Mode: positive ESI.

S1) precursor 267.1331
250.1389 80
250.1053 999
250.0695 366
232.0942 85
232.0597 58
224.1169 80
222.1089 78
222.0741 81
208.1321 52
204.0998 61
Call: Mass differences fit NH3 to 250.1053. Assigned ions: 250.1053 C13H16NO4+, 232.0942 C13H14NO3+, 222.0741 C11H12NO4+. Tentative composition C13H19N2O4+. It comes off at 1.6 min.

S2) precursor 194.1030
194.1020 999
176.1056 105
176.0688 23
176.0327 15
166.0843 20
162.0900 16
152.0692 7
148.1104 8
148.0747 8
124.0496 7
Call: Tentative composition C8H12N5O+. It comes off at 2.0 min.

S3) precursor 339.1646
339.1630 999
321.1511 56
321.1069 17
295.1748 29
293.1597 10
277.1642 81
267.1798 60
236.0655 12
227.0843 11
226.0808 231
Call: Mass differences fit CO2 to 295.1748. Candidate ion formulas, none certain: C15H23N4O5+ 0.83. Top candidate: [M+H]+ of C15H22N4O5. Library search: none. It comes off at 2.2 min.

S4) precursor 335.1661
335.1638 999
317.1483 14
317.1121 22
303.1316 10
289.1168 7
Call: Ion formula C13H28NaO8+; adduct and structure open. Another ion of the same compound would help confirm this. It comes off at 2.4 min.

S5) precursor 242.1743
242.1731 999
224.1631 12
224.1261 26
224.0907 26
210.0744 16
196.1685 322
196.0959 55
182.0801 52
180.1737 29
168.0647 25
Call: Mass differences fit CH2O2 to 196.1685. Fragment formulas: 196.1685 C12H22NO+, 180.1737 C12H22N+. Tentative composition C13H24NO3+. It comes off at 3.2 min.

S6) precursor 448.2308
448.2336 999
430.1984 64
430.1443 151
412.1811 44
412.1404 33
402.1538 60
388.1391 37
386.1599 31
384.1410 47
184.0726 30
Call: No formula scored well. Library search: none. It comes off at 3.6 min.

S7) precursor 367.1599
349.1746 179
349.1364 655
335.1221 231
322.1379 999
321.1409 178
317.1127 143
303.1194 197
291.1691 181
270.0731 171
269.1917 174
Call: Mass differences fit CH3NO to 322.1379. Tentative composition C16H23N4O6+. This scan alone may not settle the call. It comes off at 3.8 min.

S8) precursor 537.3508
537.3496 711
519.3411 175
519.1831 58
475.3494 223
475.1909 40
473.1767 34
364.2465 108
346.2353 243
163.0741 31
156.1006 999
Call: Assigned ions: 519.3411 C29H47N2O6+, 475.3494 C28H47N2O4+, 346.2353 C21H32NO3+, 156.1006 C8H14NO2+. Tentative composition C29H49N2O7+. It comes off at 4.4 min.

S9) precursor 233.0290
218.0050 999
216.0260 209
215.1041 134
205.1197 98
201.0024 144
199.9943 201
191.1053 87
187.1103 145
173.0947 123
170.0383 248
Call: Mass differences fit CH4O to 201.0024. Candidate ion formulas, none certain: C9H13O3S2+ 0.62. Top candidate: [M+H]+ of C9H12O3S2. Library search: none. It comes off at 4.9 min.

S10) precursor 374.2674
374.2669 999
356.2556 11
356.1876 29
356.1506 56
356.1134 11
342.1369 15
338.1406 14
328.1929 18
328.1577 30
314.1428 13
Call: Mass differences fit H2O to 356.2556. Tentative composition C23H36NO3+. It comes off at 5.1 min.

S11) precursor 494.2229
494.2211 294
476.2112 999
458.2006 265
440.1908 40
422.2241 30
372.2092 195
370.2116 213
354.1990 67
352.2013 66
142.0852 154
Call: Mass differences fit H2O to 476.2112, 2 H2O to 458.2006. Small ions: 142.0852 C7H12NO2+. No formula scored well. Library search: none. It comes off at 5.6 min.

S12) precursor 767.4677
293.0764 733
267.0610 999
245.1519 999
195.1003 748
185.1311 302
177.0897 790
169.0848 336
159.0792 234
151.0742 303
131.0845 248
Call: Small ions: 169.0848 C9H13O3+, 131.0845 C10H11+. No formula scored well. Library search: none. It comes off at 6.0 min.

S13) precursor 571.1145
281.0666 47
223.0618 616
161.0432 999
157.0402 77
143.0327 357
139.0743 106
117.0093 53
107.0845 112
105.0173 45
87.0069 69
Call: Likely siloxane background ion. This scan alone may not settle the call. It comes off at 6.7 min.

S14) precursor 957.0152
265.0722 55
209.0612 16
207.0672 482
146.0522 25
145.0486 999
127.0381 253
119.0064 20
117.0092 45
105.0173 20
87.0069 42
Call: Small ions: 145.0486 C6H9O4+, 127.0381 C6H7O3+. No formula scored well. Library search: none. It comes off at 6.8 min.

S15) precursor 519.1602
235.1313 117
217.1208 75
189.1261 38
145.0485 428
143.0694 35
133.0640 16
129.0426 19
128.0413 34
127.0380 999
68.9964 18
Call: Candidate ion formulas, none certain: C27H28NaO9+ 0.70. Top candidate: [M+Na]+ of C27H28O9. If C27H28NaO9+: assigned ions: 235.1313 C14H19O3+, 217.1208 C14H17O2+, 145.0485 C6H9O4+, 127.0380 C6H7O3+. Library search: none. It comes off at 7.0 min.

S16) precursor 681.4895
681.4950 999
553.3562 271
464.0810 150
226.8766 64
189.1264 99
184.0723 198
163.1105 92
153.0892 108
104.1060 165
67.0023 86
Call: Small ions: 163.1105 C11H15O+, 104.1060 C5H14NO+. No formula scored well. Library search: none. It comes off at 8.1 min.

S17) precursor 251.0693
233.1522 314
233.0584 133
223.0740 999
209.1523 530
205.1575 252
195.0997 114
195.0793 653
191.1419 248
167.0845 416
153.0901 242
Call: Mass differences fit H2O to 233.0584, CO to 223.0740. Likely formula C16H10O3 ([M+H]+, ion C16H11O3+). This scan alone may not settle the call. It comes off at 9.3 min.
Structure candidates for C16H10O3 [M+H]+, most likely first: 0.16 2-oxo-3-phenylchromene-4-carbaldehyde, O=Cc1c(-c2ccccc2)c(=O)oc2ccccc12 | 0.08 2,3-Diphenylmaleic anhydride, O=C1OC(=O)C(c2ccccc2)=C1c1ccccc1 | 0.05 1-oxo-4-phenylisochromene-3-carbaldehyde, O=Cc1oc(=O)c2ccccc2c1-c1ccccc1 | 0.71 something else

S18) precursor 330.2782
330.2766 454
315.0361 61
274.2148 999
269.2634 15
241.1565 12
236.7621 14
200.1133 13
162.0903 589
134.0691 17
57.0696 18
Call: Mass differences fit C4H8 to 274.2148. Main product ions: 274.2148 C18H28NO+, 162.0903 C10H12NO+. Tentative composition C22H36NO+. It comes off at 10.3 min.
Structure candidates for C22H35NO [M+H]+, most likely first: 0.09 Concavine, C=C1C2CCC3(C2)C(CN2CCOC(C)(C)CC23)C1CC=C(C)C | 0.06 3-(12,12-dimethyltridec-1-ynyl)-2-methoxyaniline, COc1c(N)cccc1C#CCCCCCCCCCC(C)(C)C | 0.04 Cc1ccc(NC(=O)C2CC(C(C)(C)C)CC(C(C)(C)C)C2)cc1 | 0.81 something else

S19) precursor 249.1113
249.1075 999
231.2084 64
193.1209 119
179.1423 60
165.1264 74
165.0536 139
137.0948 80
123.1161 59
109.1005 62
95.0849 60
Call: Candidate ion formulas, none certain: C14H17O4+ 0.84. If C14H17O4+: fragments: 193.1209 C12H17O2+, 165.1264 C11H17O+, 165.0536 C9H9O3+, 137.0948 C9H13O+. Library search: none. It comes off at 10.4 min.

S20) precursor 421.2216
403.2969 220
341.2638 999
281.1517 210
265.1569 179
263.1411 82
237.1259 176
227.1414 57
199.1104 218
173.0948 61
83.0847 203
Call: Mass differences fit SO3 to 341.2638. Likely formula C18H38O7S ([M+Na]+, ion C18H38NaO7S+). Likely class: Organic sulfuric acids and derivatives. This scan alone may not settle the call. It comes off at 10.7 min.
Structure candidates for C18H38O7S [M+Na]+, most likely first: 0.25 2-[2-(2-dodecoxyethoxy)ethoxy]ethyl hydrogen sulfate, CCCCCCCCCCCCOCCOCCOCCOS(=O)(=O)O | 0.75 something else

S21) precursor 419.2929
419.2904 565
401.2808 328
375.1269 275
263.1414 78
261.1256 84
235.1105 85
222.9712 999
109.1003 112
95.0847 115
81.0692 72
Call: Mass differences fit H2O to 401.2808. Tentative composition C29H39O2+. This scan alone may not settle the call. It comes off at 10.8 min.

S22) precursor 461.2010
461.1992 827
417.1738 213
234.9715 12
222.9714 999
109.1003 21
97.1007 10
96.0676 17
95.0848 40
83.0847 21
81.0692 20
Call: Candidate ion formulas, none certain: C25H34ClN2O2S+ 0.55. Top candidate: [M+H]+ of C25H33ClN2O2S. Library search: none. It comes off at 11.5 min.

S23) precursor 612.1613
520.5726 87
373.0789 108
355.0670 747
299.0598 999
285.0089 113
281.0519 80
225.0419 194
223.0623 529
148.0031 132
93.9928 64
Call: Likely siloxane background ion. It comes off at 11.6 min.

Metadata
Source given for the study: environmental samples
MS platform: LTQ Orbitrap Elite
Sample: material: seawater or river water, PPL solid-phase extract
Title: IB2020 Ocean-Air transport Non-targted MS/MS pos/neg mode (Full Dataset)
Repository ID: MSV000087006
